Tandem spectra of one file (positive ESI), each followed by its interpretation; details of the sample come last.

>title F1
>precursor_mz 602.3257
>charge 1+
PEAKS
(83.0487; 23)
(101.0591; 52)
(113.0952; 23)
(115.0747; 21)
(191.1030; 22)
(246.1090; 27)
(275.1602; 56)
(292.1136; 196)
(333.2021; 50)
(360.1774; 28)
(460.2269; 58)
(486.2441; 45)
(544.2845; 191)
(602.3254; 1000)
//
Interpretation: C31H49NNaO9+; most likely C31H49NO9 as [M+Na]+. No structure assigned. Retention 9.4 min.
Assigned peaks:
- m/z 83.0487 C5H7O+
- m/z 101.0591 C5H9O2+
- m/z 113.0952 C7H13O+
- m/z 115.0747 C6H11O2+
- m/z 191.1030 C10H16NaO2+
- m/z 246.1090 C12H17NNaO3+
- m/z 275.1602 C15H24NaO3+
- m/z 292.1136 C13H19NNaO5+
- m/z 333.2021 C18H30NaO4+
- m/z 360.1774 C20H26NO5+
- m/z 460.2269 C23H35NNaO7+
- m/z 486.2441 C25H37NNaO7+
- m/z 544.2845 C28H43NNaO8+ (C3H6O lost)
- m/z 602.3254 C31H49NNaO9+ (precursor)

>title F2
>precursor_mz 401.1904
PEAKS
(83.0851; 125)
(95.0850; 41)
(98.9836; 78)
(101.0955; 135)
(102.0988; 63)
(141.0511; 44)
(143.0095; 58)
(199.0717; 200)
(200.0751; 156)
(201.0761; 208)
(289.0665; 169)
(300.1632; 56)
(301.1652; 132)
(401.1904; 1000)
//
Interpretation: Best ion formula, uncertain: C21H30NaO6+. Retention 10.4 min.
Assigned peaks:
- m/z 83.0851 C6H11+
- m/z 95.0850 C7H11+
- m/z 101.0955 C6H13O+
- m/z 141.0511 C5H10NaO3+
- m/z 143.0095 C7H4NaO2+
- m/z 199.0717 C11H12NaO2+
- m/z 289.0665 C13H14NaO6+
- m/z 401.1904 C21H30NaO6+ (precursor)
Candidates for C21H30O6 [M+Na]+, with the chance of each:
- CCCCCCCCCC(=CC1=C(C)C(=O)C(OC)=C(OC)C1=O)C(=O)O: 24%
- other: 76%

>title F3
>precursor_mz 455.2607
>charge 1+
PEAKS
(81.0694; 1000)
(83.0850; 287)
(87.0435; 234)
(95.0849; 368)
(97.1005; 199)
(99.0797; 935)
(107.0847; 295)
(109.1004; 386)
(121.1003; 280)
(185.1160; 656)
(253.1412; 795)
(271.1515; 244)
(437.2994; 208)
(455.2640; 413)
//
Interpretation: Best ion formula, uncertain: C24H39O8+. This ion alone may not settle the call. Retention 9.8 min.
Assigned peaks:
- m/z 81.0694 C6H9+
- m/z 83.0850 C6H11+
- m/z 87.0435 C4H7O2+
- m/z 95.0849 C7H11+
- m/z 97.1005 C7H13+
- m/z 99.0797 C6H11O+
- m/z 107.0847 C8H11+
- m/z 109.1004 C8H13+
- m/z 121.1003 C9H13+
- m/z 185.1160 C10H17O3+
- m/z 253.1412 C14H21O4+
- m/z 271.1515 C14H23O5+
- m/z 455.2640 C24H39O8+ (precursor)

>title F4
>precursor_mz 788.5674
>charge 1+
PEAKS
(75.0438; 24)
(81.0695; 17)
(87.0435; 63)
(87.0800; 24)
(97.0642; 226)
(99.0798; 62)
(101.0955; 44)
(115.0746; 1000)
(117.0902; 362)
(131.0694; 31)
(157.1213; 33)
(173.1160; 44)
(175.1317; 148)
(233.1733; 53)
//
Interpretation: Best ion formula, uncertain: C39H82NO14+. Retention 10.1 min.
Assigned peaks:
- m/z 87.0435 C4H7O2+
- m/z 97.0642 C6H9O+
- m/z 99.0798 C6H11O+
- m/z 101.0955 C6H13O+
- m/z 115.0746 C6H11O2+
- m/z 117.0902 C6H13O2+
- m/z 173.1160 C9H17O3+
- m/z 175.1317 C9H19O3+
- m/z 233.1733 C12H25O4+
Candidates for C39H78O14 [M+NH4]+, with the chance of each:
- CC(O)COC(C)COC(C)COC(C)COC(C)COC(C)COC(C)COC(C)COC(C)COC(C)COC(C)COC(C)COCC1CO1 (in silico): 16%
- other: 84%

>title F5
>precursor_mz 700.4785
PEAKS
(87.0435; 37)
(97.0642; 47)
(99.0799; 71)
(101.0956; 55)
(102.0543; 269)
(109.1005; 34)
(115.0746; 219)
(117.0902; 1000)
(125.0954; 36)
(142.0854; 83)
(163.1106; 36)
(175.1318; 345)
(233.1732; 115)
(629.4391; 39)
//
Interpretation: Tentative formulas, best first: C38H70NO8S+, score 0.20. Low-mass fragments fit 142.0854 C7H12NO2+, 117.0902 C6H13O2+, 115.0746 C6H11O2+, 102.0543 C4H8NO2+, 101.0956 C6H13O+, 99.0799 C6H11O+. Retention 9.4 min.

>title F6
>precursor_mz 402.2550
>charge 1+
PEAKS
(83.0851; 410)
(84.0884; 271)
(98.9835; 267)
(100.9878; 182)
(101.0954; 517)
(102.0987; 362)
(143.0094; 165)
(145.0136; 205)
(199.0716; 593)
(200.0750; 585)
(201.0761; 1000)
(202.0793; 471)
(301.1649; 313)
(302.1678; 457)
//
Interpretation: Low-mass fragments fit 101.0954 C6H13O+, 83.0851 C6H11+. Retention 10.3 min.

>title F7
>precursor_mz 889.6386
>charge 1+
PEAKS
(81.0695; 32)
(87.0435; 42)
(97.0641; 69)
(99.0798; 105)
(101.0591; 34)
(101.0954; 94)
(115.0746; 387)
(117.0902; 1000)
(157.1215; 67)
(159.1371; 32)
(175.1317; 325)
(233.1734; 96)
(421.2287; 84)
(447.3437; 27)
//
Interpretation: Likely CC(O)COC(C)COC(C)COC(C)COC(C)COC(C)COC(C)COC(C)COC(C)COC(C)COC(C)COC(C)COC(C)COC(C)COC(C)CO (C45H92O16, [M+H]+). Likely class: Organooxygen compounds. Retention 10.4 min.
Assigned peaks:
- m/z 87.0435 C4H7O2+
- m/z 97.0641 C6H9O+
- m/z 99.0798 C6H11O+
- m/z 101.0954 C6H13O+
- m/z 115.0746 C6H11O2+
- m/z 117.0902 C6H13O2+
- m/z 157.1215 C9H17O2+
- m/z 175.1317 C9H19O3+
- m/z 233.1734 C12H25O4+
Candidates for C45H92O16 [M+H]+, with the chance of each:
- CC(O)COC(C)COC(C)COC(C)COC(C)COC(C)COC(C)COC(C)COC(C)COC(C)COC(C)COC(C)COC(C)COC(C)COC(C)CO: 73%
- other: 27%

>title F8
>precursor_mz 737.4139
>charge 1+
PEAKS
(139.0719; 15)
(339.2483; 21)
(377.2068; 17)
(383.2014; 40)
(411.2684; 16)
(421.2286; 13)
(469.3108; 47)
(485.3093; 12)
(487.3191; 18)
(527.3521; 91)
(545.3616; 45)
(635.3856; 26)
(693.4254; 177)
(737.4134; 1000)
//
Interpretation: Mass differences fit CO2 to 693.4254. Retention 10.4 min.

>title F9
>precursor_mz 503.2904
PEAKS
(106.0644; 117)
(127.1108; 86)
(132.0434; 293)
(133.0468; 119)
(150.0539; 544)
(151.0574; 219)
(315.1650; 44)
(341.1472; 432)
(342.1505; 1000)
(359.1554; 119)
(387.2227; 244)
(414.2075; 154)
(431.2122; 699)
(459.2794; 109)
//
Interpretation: Low-mass fragments fit 127.1108 C8H15O+, 106.0644 C7H8N+. Retention 9.7 min.

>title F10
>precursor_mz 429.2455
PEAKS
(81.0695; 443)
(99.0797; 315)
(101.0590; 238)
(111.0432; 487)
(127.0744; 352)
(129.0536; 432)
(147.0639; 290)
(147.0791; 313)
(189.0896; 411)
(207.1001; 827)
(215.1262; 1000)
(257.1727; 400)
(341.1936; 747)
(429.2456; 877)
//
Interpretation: Best ion formula, uncertain: C22H37O8+. Retention 10.2 min.
Assigned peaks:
- m/z 81.0695 C6H9+
- m/z 99.0797 C6H11O+
- m/z 101.0590 C5H9O2+
- m/z 111.0432 C6H7O2+
- m/z 127.0744 C7H11O2+
- m/z 129.0536 C6H9O3+
- m/z 147.0639 C6H11O4+
- m/z 147.0791 C10H11O+
- m/z 189.0896 C12H13O2+
- m/z 207.1001 C12H15O3+
- m/z 215.1262 C11H19O4+
- m/z 257.1727 C14H25O4+
- m/z 341.1936 C18H29O6+ (C4H8O2 lost)
- m/z 429.2456 C22H37O8+ (precursor)

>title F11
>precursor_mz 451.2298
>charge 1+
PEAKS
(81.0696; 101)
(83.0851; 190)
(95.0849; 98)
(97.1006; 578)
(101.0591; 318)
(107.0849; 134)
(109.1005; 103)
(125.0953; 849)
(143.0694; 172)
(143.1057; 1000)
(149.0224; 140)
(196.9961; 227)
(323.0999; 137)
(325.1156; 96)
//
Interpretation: C24H35O8+; most likely C24H34O8 as [M+H]+. No structure assigned. Retention 9.5 min.
Assigned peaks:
- m/z 81.0696 C6H9+
- m/z 83.0851 C6H11+
- m/z 95.0849 C7H11+
- m/z 97.1006 C7H13+
- m/z 101.0591 C5H9O2+
- m/z 107.0849 C8H11+
- m/z 109.1005 C8H13+
- m/z 125.0953 C8H13O+
- m/z 143.0694 C7H11O3+
- m/z 143.1057 C8H15O2+
- m/z 149.0224 C8H5O3+

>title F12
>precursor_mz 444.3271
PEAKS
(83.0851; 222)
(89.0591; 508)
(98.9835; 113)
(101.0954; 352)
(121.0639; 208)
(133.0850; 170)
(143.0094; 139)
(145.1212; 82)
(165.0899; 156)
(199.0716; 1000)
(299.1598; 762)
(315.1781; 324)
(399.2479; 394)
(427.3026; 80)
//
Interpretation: The ion is C24H46NO6+. Some main peaks are unassigned, so the spectrum may be mixed. Retention 10.3 min.

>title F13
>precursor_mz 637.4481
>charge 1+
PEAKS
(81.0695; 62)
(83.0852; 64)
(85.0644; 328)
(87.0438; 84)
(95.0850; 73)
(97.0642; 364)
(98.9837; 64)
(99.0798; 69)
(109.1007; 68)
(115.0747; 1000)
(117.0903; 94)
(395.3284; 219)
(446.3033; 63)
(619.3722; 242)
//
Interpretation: Low-mass fragments fit 117.0903 C6H13O2+, 115.0747 C6H11O2+, 109.1007 C8H13+, 99.0798 C6H11O+, 97.0642 C6H9O+, 95.0850 C7H11+, 87.0438 C4H7O2+, 85.0644 C5H9O+, 83.0852 C6H11+, 81.0695 C6H9+. Retention 9.6 min.

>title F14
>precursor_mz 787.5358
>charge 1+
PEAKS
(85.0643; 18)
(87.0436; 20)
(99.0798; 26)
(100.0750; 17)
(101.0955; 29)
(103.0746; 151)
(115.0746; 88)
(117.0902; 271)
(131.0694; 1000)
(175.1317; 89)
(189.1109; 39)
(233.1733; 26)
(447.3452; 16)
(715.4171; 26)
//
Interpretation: Best ion formula, uncertain: C39H79O15+. This ion alone may not settle the call. Retention 9.9 min.
Assigned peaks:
- m/z 103.0746 C5H11O2+
- m/z 115.0746 C6H11O2+
- m/z 117.0902 C6H13O2+
- m/z 131.0694 C6H11O3+
- m/z 175.1317 C9H19O3+

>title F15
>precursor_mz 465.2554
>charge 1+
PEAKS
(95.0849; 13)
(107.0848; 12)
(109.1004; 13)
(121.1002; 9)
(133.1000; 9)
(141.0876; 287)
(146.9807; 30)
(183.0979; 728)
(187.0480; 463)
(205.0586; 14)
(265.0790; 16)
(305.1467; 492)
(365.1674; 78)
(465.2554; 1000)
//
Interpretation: Tentative formulas, best first: C20H43NaO8P+, score 0.49. Retention 9.8 min.

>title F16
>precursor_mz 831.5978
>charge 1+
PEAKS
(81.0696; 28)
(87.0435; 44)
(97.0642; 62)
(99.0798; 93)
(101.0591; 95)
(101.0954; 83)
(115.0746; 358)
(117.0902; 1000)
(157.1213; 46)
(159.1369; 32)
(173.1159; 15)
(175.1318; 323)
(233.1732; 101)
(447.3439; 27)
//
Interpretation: Likely CC(O)COC(C)COC(C)COC(C)COC(C)COC(C)COC(C)COC(C)COC(C)COC(C)COC(C)COC(C)COC(C)COC(C)CO (C42H86O15, [M+H]+). Likely class: Organooxygen compounds. Retention 10.2 min.
Assigned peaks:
- m/z 87.0435 C4H7O2+
- m/z 97.0642 C6H9O+
- m/z 99.0798 C6H11O+
- m/z 101.0591 C5H9O2+
- m/z 101.0954 C6H13O+
- m/z 115.0746 C6H11O2+
- m/z 117.0902 C6H13O2+
- m/z 157.1213 C9H17O2+
- m/z 175.1318 C9H19O3+
- m/z 233.1732 C12H25O4+
Candidates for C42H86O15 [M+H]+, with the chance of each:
- CC(O)COC(C)COC(C)COC(C)COC(C)COC(C)COC(C)COC(C)COC(C)COC(C)COC(C)COC(C)COC(C)COC(C)CO: 74%
- OCCCOCCCOCCCOCCCOCCCOCCCOCCCOCCCOCCCOCCCOCCCOCCCOCCCOCCCO: 3%
- other: 23%

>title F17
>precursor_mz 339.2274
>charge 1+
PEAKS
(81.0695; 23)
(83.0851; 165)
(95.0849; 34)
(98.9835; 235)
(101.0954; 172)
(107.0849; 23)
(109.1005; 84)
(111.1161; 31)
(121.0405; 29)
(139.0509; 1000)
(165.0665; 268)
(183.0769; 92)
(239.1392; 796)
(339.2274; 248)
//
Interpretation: Tentative formulas, best first: C16H36O5P+, score 0.15; C21H32NaO2+, score 0.08. Low-mass fragments fit 109.1005 C8H13+, 101.0954 C6H13O+, 83.0851 C6H11+. Retention 10.0 min.

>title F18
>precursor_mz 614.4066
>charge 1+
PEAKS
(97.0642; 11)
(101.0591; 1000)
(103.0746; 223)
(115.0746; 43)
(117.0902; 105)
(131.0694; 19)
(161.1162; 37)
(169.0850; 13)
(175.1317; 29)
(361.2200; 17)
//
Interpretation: Tentative formulas, best first: C29H60NO12+, score 0.57. If right, neutral C29H56O12, [M+NH4]+. Assuming C29H60NO12+: fragments: 117.0902 C6H13O2+, 115.0746 C6H11O2+, 103.0746 C5H11O2+, 101.0591 C5H9O2+. Retention 9.5 min.

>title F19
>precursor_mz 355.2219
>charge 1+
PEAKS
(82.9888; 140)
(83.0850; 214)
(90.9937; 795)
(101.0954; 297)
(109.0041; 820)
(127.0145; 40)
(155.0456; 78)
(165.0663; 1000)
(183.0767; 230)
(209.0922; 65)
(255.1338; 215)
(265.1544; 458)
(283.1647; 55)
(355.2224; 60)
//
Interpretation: C16H36O6P+; most likely C16H35O6P as [M+H]+. No structure assigned. Retention 9.3 min.
Assigned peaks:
- m/z 82.9888 H4O3P+
- m/z 83.0850 C6H11+
- m/z 101.0954 C6H13O+
- m/z 109.0041 C2H6O3P+
- m/z 155.0456 C4H12O4P+
- m/z 165.0663 C6H14O3P+
- m/z 183.0767 C6H16O4P+
- m/z 209.0922 C8H18O4P+
- m/z 255.1338 C10H24O5P+
- m/z 265.1544 C12H26O4P+ (C4H10O2 lost)
- m/z 283.1647 C12H28O5P+ (C4H8O lost)
- m/z 355.2224 C16H36O6P+ (precursor)
Candidates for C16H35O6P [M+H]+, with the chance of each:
- CCCCOCCOP(OCCOCC)OCCOCCCC (in silico): 10%
- other: 90%

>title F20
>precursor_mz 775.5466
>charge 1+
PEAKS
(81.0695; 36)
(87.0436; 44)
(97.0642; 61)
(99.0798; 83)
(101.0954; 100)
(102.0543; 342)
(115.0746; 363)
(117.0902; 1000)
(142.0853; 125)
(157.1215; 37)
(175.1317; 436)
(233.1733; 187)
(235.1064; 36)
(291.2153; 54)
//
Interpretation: Low-mass fragments fit 142.0853 C7H12NO2+, 117.0902 C6H13O2+, 115.0746 C6H11O2+, 102.0543 C4H8NO2+, 101.0954 C6H13O+, 99.0798 C6H11O+, 97.0642 C6H9O+. Retention 9.7 min.

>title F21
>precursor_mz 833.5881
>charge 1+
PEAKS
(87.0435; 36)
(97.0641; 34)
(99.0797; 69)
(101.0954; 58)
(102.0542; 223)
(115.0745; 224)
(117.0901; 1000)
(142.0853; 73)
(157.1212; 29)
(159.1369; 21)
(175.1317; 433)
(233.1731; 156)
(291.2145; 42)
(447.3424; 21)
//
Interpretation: Low-mass fragments fit 142.0853 C7H12NO2+, 117.0901 C6H13O2+, 115.0745 C6H11O2+, 102.0542 C4H8NO2+, 101.0954 C6H13O+, 99.0797 C6H11O+. Retention 9.9 min.

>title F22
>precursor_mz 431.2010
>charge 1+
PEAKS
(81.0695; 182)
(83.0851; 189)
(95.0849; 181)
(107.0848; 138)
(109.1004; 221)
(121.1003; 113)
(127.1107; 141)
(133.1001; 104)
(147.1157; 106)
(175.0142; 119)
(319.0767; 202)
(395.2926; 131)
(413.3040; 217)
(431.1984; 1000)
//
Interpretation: Low-mass fragments fit 147.1157 C11H15+, 133.1001 C10H13+, 127.1107 C8H15O+, 121.1003 C9H13+, 109.1004 C8H13+, 107.0848 C8H11+, 95.0849 C7H11+, 83.0851 C6H11+, 81.0695 C6H9+. Retention 10.2 min.

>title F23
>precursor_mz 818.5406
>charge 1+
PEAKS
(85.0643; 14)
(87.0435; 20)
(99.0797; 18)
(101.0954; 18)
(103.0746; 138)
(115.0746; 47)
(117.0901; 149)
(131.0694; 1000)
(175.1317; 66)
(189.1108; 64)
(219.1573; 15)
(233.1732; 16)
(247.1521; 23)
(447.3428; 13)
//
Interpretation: Best ion formula, uncertain: C39H80NO16+. Retention 9.8 min.
Assigned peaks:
- m/z 103.0746 C5H11O2+
- m/z 115.0746 C6H11O2+
- m/z 117.0901 C6H13O2+
- m/z 131.0694 C6H11O3+
- m/z 175.1317 C9H19O3+
- m/z 189.1108 C9H17O4+

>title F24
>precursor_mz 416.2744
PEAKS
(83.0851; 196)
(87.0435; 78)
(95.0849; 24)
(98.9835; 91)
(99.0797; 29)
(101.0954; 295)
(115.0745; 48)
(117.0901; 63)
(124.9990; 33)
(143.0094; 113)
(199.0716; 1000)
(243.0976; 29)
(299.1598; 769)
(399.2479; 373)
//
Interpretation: [M+NH4]+ of C18H39O7P; probably Tri(butoxyethyl)phosphate, CCCCOCCOP(=O)(OCCOCCCC)OCCOCCCC or a near isomer. Retention 10.3 min.
Assigned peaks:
- m/z 83.0851 C6H11+
- m/z 87.0435 C4H7O2+
- m/z 98.9835 H4O4P+
- m/z 101.0954 C6H13O+
- m/z 115.0745 C6H11O2+
- m/z 117.0901 C6H13O2+
- m/z 143.0094 C2H8O5P+
- m/z 199.0716 C6H16O5P+
- m/z 299.1598 C12H28O6P+
- m/z 399.2479 C18H40O7P+ (NH3 lost)
Candidates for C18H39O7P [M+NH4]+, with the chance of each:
- Tri(butoxyethyl)phosphate, CCCCOCCOP(=O)(OCCOCCCC)OCCOCCCC: 40%
- tris[2-(2-methylpropoxy)ethyl] phosphate, CC(C)COCCOP(=O)(OCCOCC(C)C)OCCOCC(C)C: 5%
- other: 55%

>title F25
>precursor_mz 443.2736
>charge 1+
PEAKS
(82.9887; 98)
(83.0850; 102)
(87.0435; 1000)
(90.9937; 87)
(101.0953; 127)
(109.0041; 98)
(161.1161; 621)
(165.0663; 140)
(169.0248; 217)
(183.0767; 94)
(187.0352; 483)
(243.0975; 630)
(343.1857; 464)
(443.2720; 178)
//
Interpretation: Tentative formulas, best first: C20H44O8P+, score 0.15. Low-mass fragments fit 161.1161 C8H17O3+, 101.0953 C6H13O+, 87.0435 C4H7O2+, 83.0850 C6H11+. Retention 9.8 min.

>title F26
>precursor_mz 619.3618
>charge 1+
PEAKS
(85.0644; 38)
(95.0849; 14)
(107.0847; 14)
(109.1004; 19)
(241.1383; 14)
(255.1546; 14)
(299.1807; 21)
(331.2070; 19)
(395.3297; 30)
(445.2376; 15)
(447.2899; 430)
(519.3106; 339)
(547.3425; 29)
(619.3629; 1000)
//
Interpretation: Low-mass fragments fit 85.0644 C5H9O+. Retention 9.6 min.

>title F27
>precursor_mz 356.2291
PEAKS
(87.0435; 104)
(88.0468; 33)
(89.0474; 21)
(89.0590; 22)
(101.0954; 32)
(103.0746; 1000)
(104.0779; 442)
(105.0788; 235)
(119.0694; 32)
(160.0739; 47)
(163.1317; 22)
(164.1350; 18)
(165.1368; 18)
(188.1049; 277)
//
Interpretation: Low-mass fragments fit 103.0746 C5H11O2+, 87.0435 C4H7O2+. Retention 9.7 min.

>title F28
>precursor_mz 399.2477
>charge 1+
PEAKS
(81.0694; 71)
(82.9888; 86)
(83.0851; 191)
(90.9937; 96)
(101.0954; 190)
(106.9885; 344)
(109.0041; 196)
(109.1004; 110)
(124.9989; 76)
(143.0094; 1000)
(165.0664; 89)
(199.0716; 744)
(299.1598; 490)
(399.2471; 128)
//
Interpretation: Likely Tri(butoxyethyl)phosphate, CCCCOCCOP(=O)(OCCOCCCC)OCCOCCCC (C18H39O7P, [M+H]+). Retention 9.8 min.
Assigned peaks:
- m/z 81.0694 C6H9+
- m/z 82.9888 H4O3P+
- m/z 83.0851 C6H11+
- m/z 101.0954 C6H13O+
- m/z 106.9885 C2H4O3P+
- m/z 109.0041 C2H6O3P+
- m/z 109.1004 C8H13+
- m/z 124.9989 C2H6O4P+
- m/z 143.0094 C2H8O5P+
- m/z 165.0664 C6H14O3P+
- m/z 199.0716 C6H16O5P+
- m/z 299.1598 C12H28O6P+
- m/z 399.2471 C18H40O7P+ (precursor)
Candidates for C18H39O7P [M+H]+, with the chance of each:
- Tri(butoxyethyl)phosphate, CCCCOCCOP(=O)(OCCOCCCC)OCCOCCCC: 78%
- tris[2-(2-methylpropoxy)ethyl] phosphate, CC(C)COCCOP(=O)(OCCOCC(C)C)OCCOCC(C)C: 3%
- other: 19%

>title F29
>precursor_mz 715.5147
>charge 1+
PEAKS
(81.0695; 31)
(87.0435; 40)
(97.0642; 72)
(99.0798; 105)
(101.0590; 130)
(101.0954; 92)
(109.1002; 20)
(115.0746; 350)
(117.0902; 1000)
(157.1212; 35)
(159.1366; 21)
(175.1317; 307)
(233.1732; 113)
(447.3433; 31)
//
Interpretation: [M+H]+ of C36H74O13; best candidate, uncertain: PPG (12), CC(O)COC(C)COC(C)COC(C)COC(C)COC(C)COC(C)COC(C)COC(C)COC(C)COC(C)COC(C)CO. Likely class: Organooxygen compounds. Retention 9.8 min.
Assigned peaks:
- m/z 87.0435 C4H7O2+
- m/z 97.0642 C6H9O+
- m/z 99.0798 C6H11O+
- m/z 101.0590 C5H9O2+
- m/z 101.0954 C6H13O+
- m/z 115.0746 C6H11O2+
- m/z 117.0902 C6H13O2+
- m/z 175.1317 C9H19O3+
- m/z 233.1732 C12H25O4+
Candidates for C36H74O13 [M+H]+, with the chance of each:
- PPG (12), CC(O)COC(C)COC(C)COC(C)COC(C)COC(C)COC(C)COC(C)COC(C)COC(C)COC(C)COC(C)CO: 68%
- other: 32%

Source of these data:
Source given for the study: environmental samples
Instrument: Q Exactive
Study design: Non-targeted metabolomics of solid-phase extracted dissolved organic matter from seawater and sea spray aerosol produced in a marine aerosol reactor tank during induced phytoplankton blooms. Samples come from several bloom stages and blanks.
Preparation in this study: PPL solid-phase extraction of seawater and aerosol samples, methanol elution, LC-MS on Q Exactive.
This injection: extract: PPL solid-phase extraction, methanol elution; time: bloom 2B
Dataset: IIN - MART2018 Sea Spray Aerosol
MassIVE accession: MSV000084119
